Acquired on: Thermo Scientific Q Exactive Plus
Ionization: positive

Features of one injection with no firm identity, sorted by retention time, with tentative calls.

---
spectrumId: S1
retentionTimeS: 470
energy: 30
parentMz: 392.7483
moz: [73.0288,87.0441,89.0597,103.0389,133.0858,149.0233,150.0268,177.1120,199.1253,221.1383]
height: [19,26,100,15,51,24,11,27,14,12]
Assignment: Small ions: 133.0858 C6H13O3+, 103.0389 C4H7O3+, 89.0597 C4H9O2+, 87.0441 C4H7O2+, 73.0288 C3H5O2+. Often a marker: 133.0858 (polyethylene glycol unit), 89.0597 (polyethylene glycol unit); isomers are possible. The spectrum may be mixed.

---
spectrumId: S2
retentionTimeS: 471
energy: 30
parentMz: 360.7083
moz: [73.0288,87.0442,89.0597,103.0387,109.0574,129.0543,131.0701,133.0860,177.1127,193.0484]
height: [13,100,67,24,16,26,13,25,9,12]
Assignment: Small ions: 133.0860 C6H13O3+, 131.0701 C6H11O3+, 129.0543 C6H9O3+, 103.0387 C4H7O3+, 89.0597 C4H9O2+, 87.0442 C4H7O2+, 73.0288 C3H5O2+. Often a marker: 133.0860 (polyethylene glycol unit), 89.0597 (polyethylene glycol unit); isomers are possible. The spectrum may be mixed.

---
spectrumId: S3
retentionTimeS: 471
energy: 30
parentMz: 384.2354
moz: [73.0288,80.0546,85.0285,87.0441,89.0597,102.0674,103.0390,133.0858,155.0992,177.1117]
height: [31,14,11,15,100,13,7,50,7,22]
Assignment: Reads as multiply charged ion. This ion alone may not settle the call. (p = 0.90)

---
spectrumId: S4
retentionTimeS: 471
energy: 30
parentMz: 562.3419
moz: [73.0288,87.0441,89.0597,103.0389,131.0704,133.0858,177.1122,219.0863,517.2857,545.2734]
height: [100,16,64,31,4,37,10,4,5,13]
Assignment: Likely formula C24H48O13 ([M+NH4]+, ion C24H52NO13+). (p = 0.85) The spectrum may be mixed.
Chance of each structure for C24H48O13 [M+NH4]+: COC(=O)CCOCCOCCOCCOCCOCCOCCOCCOCCOCCOCCO 21%; O=C(O)CCCOCCOCCOCCOCCOCCOCCOCCOCCOCCOCCO (in silico) 4%; not listed 75%
Peaks: m/z 517.2857 C22H45O13+ loss of C2H7N; m/z 219.0863 C9H15O6+; m/z 177.1122 C8H17O4+; m/z 133.0858 C6H13O3+; m/z 131.0704 C6H11O3+; m/z 103.0389 C4H7O3+; m/z 89.0597 C4H9O2+; m/z 87.0441 C4H7O2+; m/z 73.0288 C3H5O2+

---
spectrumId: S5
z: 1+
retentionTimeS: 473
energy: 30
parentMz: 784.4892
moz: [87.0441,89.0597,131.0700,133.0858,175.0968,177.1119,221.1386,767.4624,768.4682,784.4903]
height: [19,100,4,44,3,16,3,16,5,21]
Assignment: Likely HO-PEG17-OH, OCCOCCOCCOCCOCCOCCOCCOCCOCCOCCOCCOCCOCCOCCOCCOCCOCCO (C34H70O18, [M+NH4]+). Class: Organooxygen compounds. (p = 0.86).
Chance of each structure for C34H70O18 [M+NH4]+: HO-PEG17-OH, OCCOCCOCCOCCOCCOCCOCCOCCOCCOCCOCCOCCOCCOCCOCCOCCOCCO 86%; not listed 14%
Peaks: m/z 784.4903 C34H74NO18+ (precursor); m/z 767.4624 C34H71O18+ loss of NH3; m/z 177.1119 C8H17O4+; m/z 133.0858 C6H13O3+; m/z 131.0700 C6H11O3+; m/z 89.0597 C4H9O2+; m/z 87.0441 C4H7O2+

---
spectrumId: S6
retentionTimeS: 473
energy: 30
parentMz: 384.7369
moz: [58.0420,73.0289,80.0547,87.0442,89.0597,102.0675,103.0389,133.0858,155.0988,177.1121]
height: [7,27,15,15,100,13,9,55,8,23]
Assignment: Small ions: 133.0858 C6H13O3+, 103.0389 C4H7O3+, 89.0597 C4H9O2+, 87.0442 C4H7O2+, 73.0289 C3H5O2+. Often a marker: 133.0858 (polyethylene glycol unit), 89.0597 (polyethylene glycol unit); isomers are possible. The spectrum may be mixed.

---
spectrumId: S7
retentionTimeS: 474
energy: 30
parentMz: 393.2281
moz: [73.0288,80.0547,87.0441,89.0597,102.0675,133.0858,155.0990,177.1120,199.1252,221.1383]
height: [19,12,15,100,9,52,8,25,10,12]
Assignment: Small ions: 133.0858 C6H13O3+, 89.0597 C4H9O2+, 87.0441 C4H7O2+, 73.0288 C3H5O2+. Often a marker: 133.0858 (polyethylene glycol unit), 89.0597 (polyethylene glycol unit); isomers are possible. Ranked ion formulas (unconfirmed): C22H33O6+ (score 0.20, explains 71%). The spectrum may be mixed.

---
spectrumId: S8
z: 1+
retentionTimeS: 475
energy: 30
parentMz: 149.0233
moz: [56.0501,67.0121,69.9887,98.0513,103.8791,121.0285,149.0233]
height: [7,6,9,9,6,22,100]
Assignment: Best ion formula, uncertain: C8H5O3+.

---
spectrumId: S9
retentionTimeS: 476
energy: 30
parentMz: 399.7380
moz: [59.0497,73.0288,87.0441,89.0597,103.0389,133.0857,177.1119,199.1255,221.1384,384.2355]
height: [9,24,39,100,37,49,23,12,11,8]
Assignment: Small ions: 133.0857 C6H13O3+, 103.0389 C4H7O3+, 89.0597 C4H9O2+, 87.0441 C4H7O2+, 73.0288 C3H5O2+, 59.0497 C3H7O+. Often a marker: 133.0857 (polyethylene glycol unit), 89.0597 (polyethylene glycol unit); isomers are possible. The spectrum may be mixed.

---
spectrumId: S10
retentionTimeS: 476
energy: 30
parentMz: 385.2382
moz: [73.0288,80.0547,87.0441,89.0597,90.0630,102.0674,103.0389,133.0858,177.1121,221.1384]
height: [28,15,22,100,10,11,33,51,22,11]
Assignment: Small ions: 133.0858 C6H13O3+, 103.0389 C4H7O3+, 89.0597 C4H9O2+, 87.0441 C4H7O2+, 73.0288 C3H5O2+. Often a marker: 133.0858 (polyethylene glycol unit), 89.0597 (polyethylene glycol unit); isomers are possible. The spectrum may be mixed.

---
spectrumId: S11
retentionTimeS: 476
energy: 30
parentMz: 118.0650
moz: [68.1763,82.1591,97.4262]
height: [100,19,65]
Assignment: Best ion formula, uncertain: C8H8N+. May be an in-source fragment. Some main peaks are unassigned, so the spectrum may be mixed. The spectrum may be mixed.

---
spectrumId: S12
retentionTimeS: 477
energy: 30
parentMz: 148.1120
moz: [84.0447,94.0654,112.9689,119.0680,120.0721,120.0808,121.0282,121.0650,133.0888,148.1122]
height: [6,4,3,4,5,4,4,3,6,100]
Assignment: Likely formula C10H13N ([M+H]+, ion C10H14N+).

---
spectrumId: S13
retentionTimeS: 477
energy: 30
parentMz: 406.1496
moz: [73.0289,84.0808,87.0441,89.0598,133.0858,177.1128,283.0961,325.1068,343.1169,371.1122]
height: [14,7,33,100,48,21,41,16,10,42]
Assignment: Best ion formula, uncertain: C20H24NO8+. This ion alone may not settle the call. (p = 0.82).
Peaks: m/z 371.1122 C20H19O7+ loss of H2O + NH3; m/z 343.1169 C19H19O6+ loss of CH5NO2; m/z 325.1068 C19H17O5+ loss of CH7NO3; m/z 283.0961 C17H15O4+ loss of C3H9NO4; m/z 177.1128 C8H17O4+; m/z 133.0858 C6H13O3+; m/z 89.0598 C4H9O2+; m/z 87.0441 C4H7O2+; m/z 73.0289 C3H5O2+

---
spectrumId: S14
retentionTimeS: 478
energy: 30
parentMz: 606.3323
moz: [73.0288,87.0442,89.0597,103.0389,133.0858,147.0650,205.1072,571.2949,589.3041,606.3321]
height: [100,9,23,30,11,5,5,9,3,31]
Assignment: Likely formula C25H48O15 ([M+NH4]+, ion C25H52NO15+). Class: Carboxylic acids and derivatives. (p = 0.82).
Chance of each structure for C25H48O15 [M+NH4]+: O=COCCOCCOCCOCCOCCOCCOCCOCCOCCOCCOCCOCC(=O)O (in silico) 15%; COC(=O)COCCOCCOCCOCCOCCOCCOCCOCCOCCOCCOCC(=O)O 7%; not listed 78%
Peaks: m/z 606.3321 C25H52NO15+ (precursor); m/z 571.2949 C25H47O14+ loss of H2O + NH3; m/z 205.1072 C9H17O5+; m/z 147.0650 C6H11O4+; m/z 133.0858 C6H13O3+; m/z 103.0389 C4H7O3+; m/z 89.0597 C4H9O2+; m/z 87.0442 C4H7O2+; m/z 73.0288 C3H5O2+

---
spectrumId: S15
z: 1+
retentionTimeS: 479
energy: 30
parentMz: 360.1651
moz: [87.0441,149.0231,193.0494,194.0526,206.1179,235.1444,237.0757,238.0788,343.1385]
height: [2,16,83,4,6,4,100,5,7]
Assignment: Likely formula C16H22O8 ([M+NH4]+, ion C16H26NO8+). Some main peaks are unassigned, so the spectrum may be mixed.

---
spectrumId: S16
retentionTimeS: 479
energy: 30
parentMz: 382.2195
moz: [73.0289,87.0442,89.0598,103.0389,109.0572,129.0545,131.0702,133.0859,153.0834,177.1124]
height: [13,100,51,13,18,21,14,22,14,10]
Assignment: Small ions: 133.0859 C6H13O3+, 131.0702 C6H11O3+, 129.0545 C6H9O3+, 103.0389 C4H7O3+, 89.0598 C4H9O2+, 87.0442 C4H7O2+, 73.0289 C3H5O2+. Often a marker: 133.0859 (polyethylene glycol unit), 89.0598 (polyethylene glycol unit); isomers are possible. Ranked ion formulas (unconfirmed): C18H33NNaO6+ (score 0.11, explains 83%).

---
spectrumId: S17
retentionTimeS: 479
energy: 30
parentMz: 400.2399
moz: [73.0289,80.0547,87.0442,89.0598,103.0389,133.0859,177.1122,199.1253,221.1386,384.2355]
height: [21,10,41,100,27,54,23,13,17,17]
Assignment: Small ions: 133.0859 C6H13O3+, 103.0389 C4H7O3+, 89.0598 C4H9O2+, 87.0442 C4H7O2+, 73.0289 C3H5O2+. Often a marker: 133.0859 (polyethylene glycol unit), 89.0598 (polyethylene glycol unit); isomers are possible. The spectrum may be mixed.

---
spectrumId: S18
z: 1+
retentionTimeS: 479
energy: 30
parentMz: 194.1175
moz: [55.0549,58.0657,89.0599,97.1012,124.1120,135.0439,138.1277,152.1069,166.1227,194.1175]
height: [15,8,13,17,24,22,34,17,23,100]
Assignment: Losses from the precursor: CO to 166.1227, C2H2O to 152.1069, C3H9N to 135.0439. Small ions: 166.1227 C10H16NO+, 152.1069 C9H14NO+, 138.1277 C9H16N+, 124.1120 C8H14N+, 97.1012 C7H13+, 89.0599 C4H9O2+, 58.0657 C3H8N+, 55.0549 C4H7+. Often a marker: 89.0599 (polyethylene glycol unit); isomers are possible.

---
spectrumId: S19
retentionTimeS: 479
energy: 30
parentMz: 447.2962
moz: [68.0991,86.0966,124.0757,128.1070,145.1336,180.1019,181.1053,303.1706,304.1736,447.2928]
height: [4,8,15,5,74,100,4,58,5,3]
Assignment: Ranked ion formulas (unconfirmed): C24H39N4O4+ (score 0.77, explains 86%). The first would be C24H38N4O4 as [M+H]+. Under C24H39N4O4+: fragment formulas: 303.1706 C17H23N2O3+, 180.1019 C10H14NO2+, 145.1336 C7H17N2O+, 128.1070 C7H14NO+, 124.0757 C7H10NO+, 86.0966 C5H12N+.

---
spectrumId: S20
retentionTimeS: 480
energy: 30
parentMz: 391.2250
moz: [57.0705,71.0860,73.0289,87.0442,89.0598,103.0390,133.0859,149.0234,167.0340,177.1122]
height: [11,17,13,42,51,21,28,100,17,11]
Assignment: Small ions: 133.0859 C6H13O3+, 103.0390 C4H7O3+, 89.0598 C4H9O2+, 87.0442 C4H7O2+, 73.0289 C3H5O2+, 71.0860 C5H11+, 57.0705 C4H9+. Often a marker: 133.0859 (polyethylene glycol unit), 89.0598 (polyethylene glycol unit); isomers are possible. Ranked ion formulas (unconfirmed): C19H36O6P+ (score 0.30, explains 88%); C20H36ClO5+ (score 0.12, explains 86%). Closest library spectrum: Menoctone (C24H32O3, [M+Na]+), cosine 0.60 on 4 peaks; too weak to name it. The spectrum may be mixed.

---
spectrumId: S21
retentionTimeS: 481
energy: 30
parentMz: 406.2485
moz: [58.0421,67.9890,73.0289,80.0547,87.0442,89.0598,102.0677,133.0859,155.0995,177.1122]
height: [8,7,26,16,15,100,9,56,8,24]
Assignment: Reads as multiply charged ion. This ion alone may not settle the call. (p = 0.90)

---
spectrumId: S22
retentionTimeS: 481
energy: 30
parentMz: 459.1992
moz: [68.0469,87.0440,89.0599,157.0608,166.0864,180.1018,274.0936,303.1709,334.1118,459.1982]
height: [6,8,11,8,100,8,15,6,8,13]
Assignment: Small ions: 157.0608 C6H9N2O3+, 89.0599 C4H9O2+, 87.0440 C4H7O2+. Ranked ion formulas (unconfirmed): C21H27N6O6+ (score 0.36, explains 87%).

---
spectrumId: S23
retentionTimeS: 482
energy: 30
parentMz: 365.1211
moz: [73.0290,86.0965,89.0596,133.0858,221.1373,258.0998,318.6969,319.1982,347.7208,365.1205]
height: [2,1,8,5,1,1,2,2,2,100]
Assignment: Small ions: 133.0858 C6H13O3+, 89.0596 C4H9O2+, 86.0965 C5H12N+, 73.0290 C3H5O2+. Often a marker: 133.0858 (polyethylene glycol unit), 89.0596 (polyethylene glycol unit), 86.0965 (leucine or isoleucine immonium); isomers are possible.

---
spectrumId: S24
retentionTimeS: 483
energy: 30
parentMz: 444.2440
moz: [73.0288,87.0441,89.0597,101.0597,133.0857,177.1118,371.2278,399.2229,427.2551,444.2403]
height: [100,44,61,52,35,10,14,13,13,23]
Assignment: Best ion formula, uncertain: C18H38NO11+. (p = 0.54) The spectrum may be mixed.
Peaks: m/z 444.2403 C18H38NO11+ (precursor); m/z 399.2229 C17H35O10+ loss of CH3NO; m/z 371.2278 C16H35O9+ loss of C2H3NO2; m/z 177.1118 C8H17O4+; m/z 133.0857 C6H13O3+; m/z 101.0597 C5H9O2+; m/z 89.0597 C4H9O2+; m/z 87.0441 C4H7O2+; m/z 73.0288 C3H5O2+

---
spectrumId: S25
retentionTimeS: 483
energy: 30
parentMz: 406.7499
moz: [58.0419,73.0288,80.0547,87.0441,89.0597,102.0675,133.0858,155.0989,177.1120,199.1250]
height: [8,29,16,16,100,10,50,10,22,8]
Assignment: Small ions: 133.0858 C6H13O3+, 89.0597 C4H9O2+, 87.0441 C4H7O2+, 73.0288 C3H5O2+. Often a marker: 133.0858 (polyethylene glycol unit), 89.0597 (polyethylene glycol unit); isomers are possible. The spectrum may be mixed.

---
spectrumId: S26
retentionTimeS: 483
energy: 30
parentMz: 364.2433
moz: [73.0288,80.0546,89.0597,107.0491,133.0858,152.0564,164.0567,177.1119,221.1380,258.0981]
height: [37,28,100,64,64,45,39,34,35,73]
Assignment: Small ions: 164.0567 C6H6N5O+, 133.0858 C6H13O3+, 107.0491 C7H7O+, 89.0597 C4H9O2+, 73.0288 C3H5O2+. Often a marker: 133.0858 (polyethylene glycol unit), 89.0597 (polyethylene glycol unit); isomers are possible.

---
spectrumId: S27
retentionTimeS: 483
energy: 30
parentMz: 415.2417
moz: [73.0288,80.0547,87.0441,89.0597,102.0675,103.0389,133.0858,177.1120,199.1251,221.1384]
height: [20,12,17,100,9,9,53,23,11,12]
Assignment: Small ions: 133.0858 C6H13O3+, 103.0389 C4H7O3+, 89.0597 C4H9O2+, 87.0441 C4H7O2+, 73.0288 C3H5O2+. Often a marker: 133.0858 (polyethylene glycol unit), 89.0597 (polyethylene glycol unit); isomers are possible. The spectrum may be mixed.

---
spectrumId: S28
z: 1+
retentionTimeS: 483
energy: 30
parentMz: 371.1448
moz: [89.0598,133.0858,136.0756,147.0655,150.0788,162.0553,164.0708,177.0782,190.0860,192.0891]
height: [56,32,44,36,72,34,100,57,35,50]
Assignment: Ranked ion formulas (unconfirmed): C16H23N2O8+ (score 0.78, explains 95%). The first would be C16H22N2O8 as [M+H]+. Under C16H23N2O8+: peaks explained: 190.0860 C11H12NO2+, 164.0708 C9H10NO2+, 162.0553 C9H8NO2+, 147.0655 C6H11O4+, 136.0756 C8H10NO+, 133.0858 C6H13O3+, 89.0598 C4H9O2+.

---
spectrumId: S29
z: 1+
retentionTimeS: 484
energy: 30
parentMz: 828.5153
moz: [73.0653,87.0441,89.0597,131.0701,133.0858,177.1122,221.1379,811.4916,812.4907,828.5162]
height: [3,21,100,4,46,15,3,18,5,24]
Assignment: [M+NH4]+ of C36H74O19; best candidate, uncertain: OCCOCCOCCOCCOCCOCCOCCOCCOCCOCCOCCOCCOCCOCCOCCOCCOCCOCCO. Class: Organooxygen compounds. (p = 0.69).
Chance of each structure for C36H74O19 [M+NH4]+: OCCOCCOCCOCCOCCOCCOCCOCCOCCOCCOCCOCCOCCOCCOCCOCCOCCOCCO 69%; not listed 31%
Peaks: m/z 828.5162 C36H78NO19+ (precursor); m/z 811.4916 C36H75O19+ loss of NH3; m/z 177.1122 C8H17O4+; m/z 133.0858 C6H13O3+; m/z 131.0701 C6H11O3+; m/z 89.0597 C4H9O2+; m/z 87.0441 C4H7O2+

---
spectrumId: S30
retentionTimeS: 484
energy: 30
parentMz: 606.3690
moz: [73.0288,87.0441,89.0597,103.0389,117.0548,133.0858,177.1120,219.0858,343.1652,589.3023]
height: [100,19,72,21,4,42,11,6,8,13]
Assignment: Likely formula C26H52O14 ([M+NH4]+, ion C26H56NO14+). Class: Carboxylic acids and derivatives. This scan alone may not settle the call. (p = 0.93) The spectrum may be mixed.
Chance of each structure for C26H52O14 [M+NH4]+: CC(=O)OCCOCCOCCOCCOCCOCCOCCOCCOCCOCCOCCOCCO (in silico) 21%; not listed 79%
Peaks: m/z 219.0858 C9H15O6+; m/z 177.1120 C8H17O4+; m/z 133.0858 C6H13O3+; m/z 117.0548 C5H9O3+; m/z 103.0389 C4H7O3+; m/z 89.0597 C4H9O2+; m/z 87.0441 C4H7O2+; m/z 73.0288 C3H5O2+
